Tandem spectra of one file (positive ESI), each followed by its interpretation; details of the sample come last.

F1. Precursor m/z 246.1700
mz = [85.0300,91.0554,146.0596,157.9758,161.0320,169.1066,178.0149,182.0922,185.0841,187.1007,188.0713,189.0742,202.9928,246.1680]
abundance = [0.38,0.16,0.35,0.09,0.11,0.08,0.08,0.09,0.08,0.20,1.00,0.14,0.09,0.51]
No confident formula. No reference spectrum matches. Observed at 130 s.

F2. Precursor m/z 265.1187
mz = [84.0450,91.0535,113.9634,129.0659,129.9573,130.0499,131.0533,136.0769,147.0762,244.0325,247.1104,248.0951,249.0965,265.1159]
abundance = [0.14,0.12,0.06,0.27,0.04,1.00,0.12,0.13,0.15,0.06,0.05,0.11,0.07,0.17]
ion = ["C4H6NO+","C7H7+","","C5H9N2O2+","","C5H8NO3+","","","C5H11N2O3+","","","","","precursor"]
Tentatively Phenylacetylglutamine, NC(=O)CCC(NC(=O)Cc1ccccc1)C(=O)O (C13H16N2O4, [M+H]+). A better scan would help confirm this. Observed at 131 s.
Structure candidates for C13H16N2O4 [M+H]+, most likely first: Phenylacetylglutamine, NC(=O)CCC(NC(=O)Cc1ccccc1)C(=O)O, p=0.52 | not listed, p=0.48

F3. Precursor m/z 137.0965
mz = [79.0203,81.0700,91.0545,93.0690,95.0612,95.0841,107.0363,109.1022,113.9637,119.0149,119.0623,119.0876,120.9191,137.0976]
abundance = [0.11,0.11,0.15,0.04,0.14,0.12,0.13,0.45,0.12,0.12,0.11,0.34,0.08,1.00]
The ion is C9H13O+. A better scan would help confirm this. Observed at 131 s.

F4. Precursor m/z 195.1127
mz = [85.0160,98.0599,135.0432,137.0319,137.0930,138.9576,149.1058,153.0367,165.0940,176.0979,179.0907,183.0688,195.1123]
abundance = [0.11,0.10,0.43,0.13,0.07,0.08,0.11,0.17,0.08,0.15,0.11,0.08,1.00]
Tentative composition C10H15N2O2+. A better scan would help confirm this. Observed at 131 s.

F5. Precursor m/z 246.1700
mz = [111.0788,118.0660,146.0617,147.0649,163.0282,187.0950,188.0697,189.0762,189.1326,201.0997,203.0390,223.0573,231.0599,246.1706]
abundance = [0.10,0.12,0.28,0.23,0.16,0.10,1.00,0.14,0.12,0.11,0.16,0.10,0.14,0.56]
Tentative composition C12H24NO4+. Some main peaks are unassigned, so the spectrum may be mixed. Observed at 131 s.

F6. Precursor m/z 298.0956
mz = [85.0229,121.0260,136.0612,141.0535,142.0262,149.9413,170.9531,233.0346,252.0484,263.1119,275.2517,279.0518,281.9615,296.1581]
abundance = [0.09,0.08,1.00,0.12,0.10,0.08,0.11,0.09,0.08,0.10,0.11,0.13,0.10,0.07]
ion = ["","","C5H6N5+","C5H7N3O2+•","","","","","","","","","",""]
Ion C11H16N5O3S+, likely [M+H]+ of C11H15N5O3S; structure open. A better scan would help confirm this. Observed at 131 s.

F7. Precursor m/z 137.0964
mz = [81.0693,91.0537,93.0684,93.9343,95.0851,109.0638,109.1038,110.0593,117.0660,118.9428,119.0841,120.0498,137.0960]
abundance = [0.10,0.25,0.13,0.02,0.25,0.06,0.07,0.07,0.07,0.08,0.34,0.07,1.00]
The ion is C9H13O+. A better scan would help confirm this. Observed at 132 s.

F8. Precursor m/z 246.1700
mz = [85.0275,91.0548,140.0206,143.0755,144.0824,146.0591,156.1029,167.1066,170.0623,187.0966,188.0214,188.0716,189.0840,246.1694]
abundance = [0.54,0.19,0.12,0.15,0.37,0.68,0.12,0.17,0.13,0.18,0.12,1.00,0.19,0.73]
Tentative composition C12H24NO4+. Some main peaks are unassigned, so the spectrum may be mixed. Observed at 133 s.

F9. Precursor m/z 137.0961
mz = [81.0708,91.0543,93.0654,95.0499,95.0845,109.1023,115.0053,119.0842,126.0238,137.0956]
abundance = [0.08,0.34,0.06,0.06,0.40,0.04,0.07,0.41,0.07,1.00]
The ion is C9H13O+. A better scan would help confirm this. Observed at 134 s.

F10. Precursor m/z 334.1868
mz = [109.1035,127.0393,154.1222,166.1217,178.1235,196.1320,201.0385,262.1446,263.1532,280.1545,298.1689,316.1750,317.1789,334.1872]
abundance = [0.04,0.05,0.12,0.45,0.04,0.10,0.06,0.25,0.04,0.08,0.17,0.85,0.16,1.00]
ion = ["","C6H7O3+","C9H16NO+","","C11H16NO+","","","C15H20NO3+ (loss of H8O4)","","C15H22NO4+ (loss of 3 H2O)","","C15H26NO6+ (loss of H2O)","","precursor"]
Ion C15H28NO7+, likely [M+H]+ of C15H27NO7; structure open. Observed at 135 s.

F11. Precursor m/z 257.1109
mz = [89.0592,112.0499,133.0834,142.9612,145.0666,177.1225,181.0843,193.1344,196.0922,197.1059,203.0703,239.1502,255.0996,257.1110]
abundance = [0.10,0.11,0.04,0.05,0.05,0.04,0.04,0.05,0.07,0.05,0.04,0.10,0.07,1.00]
Small ions: 89.0592 C4H9O2+. Commonly read as 89.0592 (polyethylene glycol unit), though other structures fit. No confident formula. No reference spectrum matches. Observed at 137 s.

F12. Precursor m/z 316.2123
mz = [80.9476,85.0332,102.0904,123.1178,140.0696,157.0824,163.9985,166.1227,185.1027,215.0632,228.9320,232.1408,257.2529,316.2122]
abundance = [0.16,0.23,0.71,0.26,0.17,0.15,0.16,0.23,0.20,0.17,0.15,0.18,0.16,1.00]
Tentative composition C16H30NO5+. A better scan would help confirm this. Some main peaks are unassigned, so the spectrum may be mixed. Observed at 141 s.

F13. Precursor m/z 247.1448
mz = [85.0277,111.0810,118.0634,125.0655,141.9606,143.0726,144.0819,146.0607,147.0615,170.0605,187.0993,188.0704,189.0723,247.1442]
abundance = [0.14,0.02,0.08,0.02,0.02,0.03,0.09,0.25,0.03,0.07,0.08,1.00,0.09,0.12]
ion = ["C4H5O2+","","","","","","C10H10N+","C9H8NO+","","C11H8NO+ (loss of C3H11NO)","","C11H10NO2+ (loss of C3H9N)","","precursor"]
The ion is C14H19N2O2+. A better scan would help confirm this. Observed at 141 s.

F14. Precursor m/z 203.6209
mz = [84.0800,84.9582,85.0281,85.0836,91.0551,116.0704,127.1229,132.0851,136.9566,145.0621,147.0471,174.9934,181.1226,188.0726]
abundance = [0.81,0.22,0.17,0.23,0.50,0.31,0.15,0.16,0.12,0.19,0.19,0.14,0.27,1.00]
No confident formula. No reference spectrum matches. Observed at 142 s.

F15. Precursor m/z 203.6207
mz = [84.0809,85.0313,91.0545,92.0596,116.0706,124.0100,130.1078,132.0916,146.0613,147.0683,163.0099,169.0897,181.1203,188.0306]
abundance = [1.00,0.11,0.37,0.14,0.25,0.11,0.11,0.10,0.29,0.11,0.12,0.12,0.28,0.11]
No confident formula. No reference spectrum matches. Observed at 143 s.

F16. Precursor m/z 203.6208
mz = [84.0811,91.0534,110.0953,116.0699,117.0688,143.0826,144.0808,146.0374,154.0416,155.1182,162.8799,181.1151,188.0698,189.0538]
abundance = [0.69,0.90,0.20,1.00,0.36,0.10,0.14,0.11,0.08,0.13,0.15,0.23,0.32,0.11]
No confident formula. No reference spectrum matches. Observed at 144 s.

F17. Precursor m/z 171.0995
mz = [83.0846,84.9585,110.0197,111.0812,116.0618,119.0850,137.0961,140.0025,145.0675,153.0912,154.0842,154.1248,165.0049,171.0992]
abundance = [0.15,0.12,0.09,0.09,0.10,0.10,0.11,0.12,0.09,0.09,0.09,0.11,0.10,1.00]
Tentative composition C7H16NaO3+. Another ion of the same compound would help confirm this. Observed at 145 s.

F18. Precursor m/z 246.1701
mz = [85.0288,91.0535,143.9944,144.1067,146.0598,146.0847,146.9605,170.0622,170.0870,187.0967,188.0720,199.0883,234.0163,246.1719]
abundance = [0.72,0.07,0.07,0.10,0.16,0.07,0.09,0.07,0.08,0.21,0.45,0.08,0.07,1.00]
Losses from the precursor: C3H9N to 187.0967. Small ions: 85.0288 C4H5O2+. No confident formula. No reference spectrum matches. Observed at 146 s.

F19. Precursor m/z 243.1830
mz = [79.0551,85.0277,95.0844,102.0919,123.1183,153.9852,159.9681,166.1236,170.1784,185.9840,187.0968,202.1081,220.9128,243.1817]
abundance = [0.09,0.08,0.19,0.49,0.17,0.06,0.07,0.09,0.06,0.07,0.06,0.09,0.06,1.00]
Small ions: 102.0919 C5H12NO+. No confident formula. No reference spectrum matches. Observed at 146 s.

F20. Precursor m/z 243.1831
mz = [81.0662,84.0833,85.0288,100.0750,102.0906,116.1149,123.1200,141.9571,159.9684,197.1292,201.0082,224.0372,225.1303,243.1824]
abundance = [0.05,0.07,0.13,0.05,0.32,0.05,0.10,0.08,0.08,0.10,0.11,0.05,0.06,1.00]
No confident formula. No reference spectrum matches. Observed at 147 s.

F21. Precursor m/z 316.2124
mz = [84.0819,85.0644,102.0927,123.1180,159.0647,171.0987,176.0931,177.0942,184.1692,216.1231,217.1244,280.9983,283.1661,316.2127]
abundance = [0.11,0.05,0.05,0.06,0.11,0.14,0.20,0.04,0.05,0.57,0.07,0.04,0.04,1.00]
ion = ["","C5H9O+","","C9H15+","C7H11O4+","","","","C11H22NO+","C10H18NO4+","","","","precursor"]
Ion C16H30NO5+, likely [M+H]+ of C16H29NO5; structure open. Observed at 148 s.
Structure candidates for C16H29NO5 [M+H]+, most likely first: COC(=O)CCC(=O)OCCN1C(C)(C)CC(O)CC1(C)C, p=0.38 | C=C(CC(=O)OC)OOCCN1C(C)(C)CC(O)CC1(C)C, p=0.23 | not listed, p=0.39

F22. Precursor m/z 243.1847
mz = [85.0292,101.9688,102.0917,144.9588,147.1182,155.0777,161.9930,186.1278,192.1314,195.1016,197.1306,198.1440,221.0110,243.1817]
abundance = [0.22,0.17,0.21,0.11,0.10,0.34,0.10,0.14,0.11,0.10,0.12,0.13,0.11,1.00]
No confident formula. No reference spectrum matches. Observed at 148 s.

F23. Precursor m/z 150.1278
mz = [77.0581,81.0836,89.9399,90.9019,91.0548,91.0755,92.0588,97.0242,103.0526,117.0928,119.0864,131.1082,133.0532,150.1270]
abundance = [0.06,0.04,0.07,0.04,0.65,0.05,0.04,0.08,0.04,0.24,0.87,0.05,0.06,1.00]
ion = ["","","","","C7H7+ (loss of C3H9N)","","","","","","C9H11+ (loss of CH5N)","","","precursor"]
Tentative composition C10H16N+. Another ion of the same compound would help confirm this. Observed at 149 s.

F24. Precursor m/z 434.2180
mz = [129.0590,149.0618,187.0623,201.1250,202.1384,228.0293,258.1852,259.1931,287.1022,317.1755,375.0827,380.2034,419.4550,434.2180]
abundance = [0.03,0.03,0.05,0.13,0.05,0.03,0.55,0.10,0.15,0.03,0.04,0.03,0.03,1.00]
ion = ["","","","","","","C17H24NO+","C17H25NO+•","","C19H25O4+","","","","precursor"]
Ion C23H32NO7+, likely [M+H]+ of C23H31NO7; structure open. Observed at 150 s.
Structure candidates for C23H31NO7 [M+H]+, most likely first: dextrorphan O-glucuronide, CN1CCC23CCCCC2C1Cc1ccc(OC2OC(C(=O)O)C(O)C(O)C2O)cc13, p=0.38 | not listed, p=0.62

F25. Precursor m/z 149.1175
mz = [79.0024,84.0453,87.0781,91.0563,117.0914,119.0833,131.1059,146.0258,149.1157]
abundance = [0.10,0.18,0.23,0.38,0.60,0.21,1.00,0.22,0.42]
ion = ["","","","","C6H13O2+ (loss of CH4O)","","C7H15O2+ (loss of H2O)","","precursor"]
Tentative composition C7H17O3+. Observed at 153 s.

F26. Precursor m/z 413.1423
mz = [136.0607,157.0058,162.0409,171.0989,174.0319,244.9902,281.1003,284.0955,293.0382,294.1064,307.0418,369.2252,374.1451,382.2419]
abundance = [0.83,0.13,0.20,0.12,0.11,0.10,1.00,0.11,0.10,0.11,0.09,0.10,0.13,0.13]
ion = ["C4H10NO4+","","C6H4N5O+","","C10H6O3+•","","C10H13N6O4+","","","","","","",""]
Likely N6-Threonylcarbamoyladenosine, CC(O)C(NC(=O)Nc1ncnc2c1ncn2C1OC(CO)C(O)C1O)C(=O)O or a close isomer (C15H20N6O8, [M+H]+). Likely class: Purine nucleosides. Observed at 153 s.
Structure candidates for C15H20N6O8 [M+H]+, most likely first: N6-Threonylcarbamoyladenosine, CC(O)C(NC(=O)Nc1ncnc2c1ncn2C1OC(CO)C(O)C1O)C(=O)O, p=0.43 | not listed, p=0.57

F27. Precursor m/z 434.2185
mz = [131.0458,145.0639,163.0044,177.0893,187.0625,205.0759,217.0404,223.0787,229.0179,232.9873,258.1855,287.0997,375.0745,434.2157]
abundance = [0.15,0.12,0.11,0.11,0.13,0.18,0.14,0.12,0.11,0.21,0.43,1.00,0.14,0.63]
ion = ["","","","","C11H9NO2+•","","","","","","C17H24NO+","C12H17NO7+•","","precursor"]
Ion C23H32NO7+, likely [M+H]+ of C23H31NO7; structure open. A better scan would help confirm this. Observed at 153 s.
Structure candidates for C23H31NO7 [M+H]+, most likely first: dextrorphan O-glucuronide, CN1CCC23CCCCC2C1Cc1ccc(OC2OC(C(=O)O)C(O)C(O)C2O)cc13, p=0.36 | CN1CCC23CCC1CC2CCc1ccc(OC2OC(C(=O)O)C(O)C(O)C2O)cc13, p=0.04 | not listed, p=0.60

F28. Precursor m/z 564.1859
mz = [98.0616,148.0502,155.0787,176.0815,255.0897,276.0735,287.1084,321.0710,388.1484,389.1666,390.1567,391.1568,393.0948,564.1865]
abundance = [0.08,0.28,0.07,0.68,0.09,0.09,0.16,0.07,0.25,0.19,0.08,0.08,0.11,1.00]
ion = ["","C7H6N3O+","","C9H10N3O+","C12H16ClN2O2+","C11H10N5O4+","","","","C15H25N4O8+","C20H24NO7+","C24H24ClN2O+","C14H20ClN3O8+•","precursor"]
Ion C25H31ClN5O8+, likely [M+H]+ of C25H30ClN5O8; structure open. Observed at 154 s.
Structure candidates for C25H30ClN5O8 [M+H]+, most likely first: O=C(O)C1OC(Oc2ccc(N3CCN(CCCn4nc5ccccn5c4=O)CC3)cc2Cl)C(O)C(O)C1O (in silico), p=0.21 | not listed, p=0.79

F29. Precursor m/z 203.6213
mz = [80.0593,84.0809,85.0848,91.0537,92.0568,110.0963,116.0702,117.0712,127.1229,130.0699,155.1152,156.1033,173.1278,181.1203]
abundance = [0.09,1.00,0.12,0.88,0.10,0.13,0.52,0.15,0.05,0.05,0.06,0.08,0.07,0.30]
No confident formula. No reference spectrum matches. Observed at 155 s.

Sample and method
Species: Homo sapiens
Mass spectrometer: maXis 4G
Preparation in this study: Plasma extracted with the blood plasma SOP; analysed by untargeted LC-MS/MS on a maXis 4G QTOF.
Clinical group: healthy
Material: blood plasma
Title: Nobel twin study blood plasma
